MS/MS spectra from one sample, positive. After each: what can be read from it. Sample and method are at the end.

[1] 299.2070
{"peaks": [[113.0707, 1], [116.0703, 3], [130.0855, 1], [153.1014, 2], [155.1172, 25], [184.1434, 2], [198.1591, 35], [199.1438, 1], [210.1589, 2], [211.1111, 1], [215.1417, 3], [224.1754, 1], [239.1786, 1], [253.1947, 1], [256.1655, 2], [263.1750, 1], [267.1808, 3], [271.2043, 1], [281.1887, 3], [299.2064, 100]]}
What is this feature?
By mass alone: 155.1172 C8H15N2O+, 116.0703 C5H10NO2+. Formula: undetermined. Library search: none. Retention 3.9 min.

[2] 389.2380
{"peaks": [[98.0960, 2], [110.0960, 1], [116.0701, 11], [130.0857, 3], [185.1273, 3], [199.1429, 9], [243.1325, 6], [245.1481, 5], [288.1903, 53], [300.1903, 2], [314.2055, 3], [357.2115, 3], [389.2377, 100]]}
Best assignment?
By mass alone: 130.0857 C6H12NO2+, 116.0701 C5H10NO2+. Ranked ion formulas (unconfirmed): C17H33N4O6+ (100% of fragment height). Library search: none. Retention 4.1 min.

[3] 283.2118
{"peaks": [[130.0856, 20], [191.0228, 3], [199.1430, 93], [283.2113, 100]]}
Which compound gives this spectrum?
Ranked ion formulas (unconfirmed): C14H27N4O2+ (83% of fragment height). If right, neutral C14H26N4O2, [M+H]+. Under C14H27N4O2+: fragment formulas: 199.1430 C10H19N2O2+, 130.0856 C6H12NO2+. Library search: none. Retention 4.6 min.

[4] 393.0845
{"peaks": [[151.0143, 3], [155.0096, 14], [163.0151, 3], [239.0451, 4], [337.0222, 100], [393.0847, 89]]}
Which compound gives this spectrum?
Precursor loses C4H8 to 337.0222. Ranked ion formulas (unconfirmed): C15H23O8P2+ (88% of fragment height). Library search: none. Retention 5.1 min.

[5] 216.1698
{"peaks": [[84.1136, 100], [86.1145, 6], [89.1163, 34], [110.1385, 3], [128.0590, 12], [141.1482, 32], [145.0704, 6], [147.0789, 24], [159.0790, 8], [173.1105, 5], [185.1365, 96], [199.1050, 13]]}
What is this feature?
The ion is C10H22N3O2+. A better scan would help confirm this. Some main peaks are unassigned, so the spectrum may be mixed. Retention 3.6 min.

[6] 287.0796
{"peaks": [[97.0046, 4], [177.0666, 100, "C7H14O3P+"], [205.0472, 2], [287.0796, 72, "precursor"]]}
Identity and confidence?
Ion formula probably C9H21O6P2+. Retention 4.7 min.
Candidates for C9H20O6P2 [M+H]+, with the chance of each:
- CCC1(COP(C)(=O)OC)COP(C)(=O)OC1 0.47
- not listed 0.53

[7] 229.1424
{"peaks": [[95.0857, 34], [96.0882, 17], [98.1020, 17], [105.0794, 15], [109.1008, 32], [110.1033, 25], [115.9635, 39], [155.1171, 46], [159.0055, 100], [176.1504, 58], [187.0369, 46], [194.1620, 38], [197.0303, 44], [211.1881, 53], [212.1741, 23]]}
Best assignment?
Ion formula probably C12H21O4+. This ion alone may not settle the call. Retention 5.2 min.

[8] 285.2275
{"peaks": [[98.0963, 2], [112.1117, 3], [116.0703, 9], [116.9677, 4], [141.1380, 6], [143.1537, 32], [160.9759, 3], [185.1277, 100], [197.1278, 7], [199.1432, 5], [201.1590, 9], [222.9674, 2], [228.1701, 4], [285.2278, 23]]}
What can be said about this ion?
By mass alone: 143.1537 C8H19N2+, 141.1380 C8H17N2+, 116.0703 C5H10NO2+. Ranked ion formulas (unconfirmed): C14H29N4O2+ (81% of fragment height). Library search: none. Retention 4.6 min.

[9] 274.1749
{"peaks": [[116.0702, 19, "C5H10NO2+"], [128.0701, 52, "C6H10NO2+"], [130.0857, 14, "C6H12NO2+"], [147.1122, 3], [173.1276, 100, "C8H17N2O2+"], [185.1275, 10, "C9H17N2O2+ (C3H7NO2 lost)"], [199.1431, 3], [203.0314, 10], [242.1488, 7, "C11H20N3O3+ (CH4O lost)"], [274.1749, 92, "precursor"]]}
Annotation?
Ion formula probably C12H24N3O4+. Retention 3.7 min.

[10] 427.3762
{"peaks": [[101.0592, 43, "C5H9O2+"], [111.0436, 100, "C6H7O2+"], [122.0485, 3], [129.0540, 61, "C6H9O3+"], [147.0641, 10, "C6H11O4+"], [155.9719, 4], [164.9203, 7], [175.0430, 4], [217.8964, 3], [227.2053, 4], [269.2078, 4], [279.2085, 3]]}
Best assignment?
Likely formula C26H50O4 ([M+H]+, ion C26H51O4+). Retention 4.2 min.
Candidates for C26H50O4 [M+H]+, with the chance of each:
- bis(8-methylnonyl) hexanedioate, CC(C)CCCCCCCOC(=O)CCCCC(=O)OCCCCCCCC(C)C 0.21
- didecyl hexanedioate, CCCCCCCCCCOC(=O)CCCCC(=O)OCCCCCCCCCC 0.08
- bis(5-methyl-2-propan-2-ylhexyl) hexanedioate, CC(C)CCC(COC(=O)CCCCC(=O)OCC(CCC(C)C)C(C)C)C(C)C 0.03
- not listed 0.68

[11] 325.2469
{"peaks": [[95.0850, 10, "C7H11+"], [109.1006, 7, "C8H13+"], [121.1004, 7, "C9H13+"], [133.1004, 12, "C10H13+"], [135.1159, 11, "C10H15+"], [147.1165, 13, "C11H15+"], [149.1325, 6, "C11H17+"], [154.1218, 34, "C9H16NO+"], [159.1170, 8, "C12H15+"], [161.0953, 12, "C11H13O+"], [171.1157, 12, "C13H15+"], [171.1485, 43, "C9H19N2O+"], [175.1110, 16, "C12H15O+"], [178.1216, 8, "C11H16NO+"], [189.1265, 12], [193.1196, 8], [207.1364, 6, "C13H19O2+"], [227.1791, 13, "C17H23+ (CH10N2O3 lost)"], [237.1621, 19], [245.1888, 12, "C17H25O+ (CH8N2O2 lost)"], [255.1727, 57], [262.2150, 21, "C17H28NO+ (CH5NO2 lost)"], [263.1985, 10, "C17H27O2+ (CH6N2O lost)"], [272.1996, 47, "C18H26NO+ (2 H2O + NH3 lost)"], [273.1833, 100], [290.2103, 61, "C18H28NO2+ (H2O + NH3 lost)"], [291.1939, 23], [308.2209, 10, "C18H30NO3+ (NH3 lost)"]]}
Which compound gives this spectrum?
Ion formula probably C18H33N2O3+. The call may need more than this one scan. Retention 4.4 min.

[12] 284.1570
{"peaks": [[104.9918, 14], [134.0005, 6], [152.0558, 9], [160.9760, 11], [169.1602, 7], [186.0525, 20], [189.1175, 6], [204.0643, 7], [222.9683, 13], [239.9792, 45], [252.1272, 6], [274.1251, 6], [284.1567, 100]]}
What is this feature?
Ion formula probably C11H23N3NaO4+. This ion alone may not settle the call. Retention 3.4 min.

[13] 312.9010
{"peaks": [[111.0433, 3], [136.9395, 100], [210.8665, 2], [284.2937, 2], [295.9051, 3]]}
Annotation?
Likely inorganic or metal-containing ion. Retention 3.5 min.

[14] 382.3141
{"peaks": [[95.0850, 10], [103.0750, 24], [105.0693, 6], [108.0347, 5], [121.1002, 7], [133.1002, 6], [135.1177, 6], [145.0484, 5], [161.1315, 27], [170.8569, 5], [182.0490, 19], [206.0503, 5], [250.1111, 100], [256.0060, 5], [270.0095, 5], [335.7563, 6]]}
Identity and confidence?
By mass alone: 161.1315 C12H17+, 133.1002 C10H13+, 121.1002 C9H13+, 105.0693 C8H9+, 103.0750 C5H11O2+, 95.0850 C7H11+. Formula: undetermined. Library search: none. Retention 4.9 min.

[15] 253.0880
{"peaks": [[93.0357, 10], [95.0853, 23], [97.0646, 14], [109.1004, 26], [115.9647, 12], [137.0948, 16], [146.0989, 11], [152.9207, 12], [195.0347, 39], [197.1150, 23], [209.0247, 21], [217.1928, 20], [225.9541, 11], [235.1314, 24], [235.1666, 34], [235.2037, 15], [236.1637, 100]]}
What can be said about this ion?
By mass alone: 109.1004 C8H13+, 97.0646 C6H9O+, 95.0853 C7H11+. Formula: undetermined. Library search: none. Retention 5.3 min.

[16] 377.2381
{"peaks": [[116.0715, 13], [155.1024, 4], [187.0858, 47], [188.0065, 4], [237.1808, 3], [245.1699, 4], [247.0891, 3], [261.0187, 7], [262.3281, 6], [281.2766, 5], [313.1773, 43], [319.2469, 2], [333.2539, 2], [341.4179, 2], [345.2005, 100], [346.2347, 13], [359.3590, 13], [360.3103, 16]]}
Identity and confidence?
Ion formula probably C16H33N4O6+. A better scan would help confirm this. Retention 3.7 min.

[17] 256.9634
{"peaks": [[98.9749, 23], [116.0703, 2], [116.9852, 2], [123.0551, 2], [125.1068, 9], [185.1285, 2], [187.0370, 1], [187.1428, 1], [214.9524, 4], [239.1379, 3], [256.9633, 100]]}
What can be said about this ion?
Precursor loses C2H2O to 214.9524. Formula: undetermined. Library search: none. Retention 3.6 min.

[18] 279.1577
{"peaks": [[95.0852, 25, "C7H11+"], [102.0636, 8], [109.1008, 19, "C8H13+"], [119.0841, 9, "C9H11+"], [121.1008, 18, "C9H13+"], [123.1169, 10, "C9H15+"], [137.0960, 9, "C9H13O+"], [149.0224, 100, "C8H5O3+"], [208.1204, 8], [215.0355, 9], [219.0579, 11], [225.9345, 9], [233.1513, 11], [236.9605, 8], [243.2062, 11], [261.2184, 11]]}
Annotation?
Likely formula C16H22O4 ([M+H]+, ion C16H23O4+). Class: Benzene and substituted derivatives. Retention 4.4 min.
Candidates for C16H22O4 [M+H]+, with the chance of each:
- Dibutyl phthalate, CCCCOC(=O)c1ccccc1C(=O)OCCCC 0.09
- Octyl hydrogen phthalate, CCCCCCCCOC(=O)c1ccccc1C(=O)O 0.03
- Diisobutyl phthalate, CC(C)COC(=O)c1ccccc1C(=O)OCC(C)C 0.03
- not listed 0.85

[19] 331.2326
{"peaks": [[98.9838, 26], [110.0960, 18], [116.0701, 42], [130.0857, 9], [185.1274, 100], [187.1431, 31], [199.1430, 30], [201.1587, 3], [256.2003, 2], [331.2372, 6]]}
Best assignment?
Ranked ion formulas (unconfirmed): C15H31N4O4+ (86% of fragment height). If right, neutral C15H30N4O4, [M+H]+. Under C15H31N4O4+: main product ions: 199.1430 C10H19N2O2+, 187.1431 C9H19N2O2+, 185.1274 C9H17N2O2+, 130.0857 C6H12NO2+, 116.0701 C5H10NO2+, 110.0960 C7H12N+. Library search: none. Retention 4.7 min.

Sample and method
Species: Mus musculus
Acquired on: LTQ Orbitrap Velos Pro
Study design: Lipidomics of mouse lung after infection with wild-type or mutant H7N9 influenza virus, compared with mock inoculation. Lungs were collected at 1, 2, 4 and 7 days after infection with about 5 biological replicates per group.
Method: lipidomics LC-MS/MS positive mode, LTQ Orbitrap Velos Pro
Material: lung
Time: 7 days
Dataset: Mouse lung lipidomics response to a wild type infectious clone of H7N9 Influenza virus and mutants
Tags: omics, lipidomics, H7N9
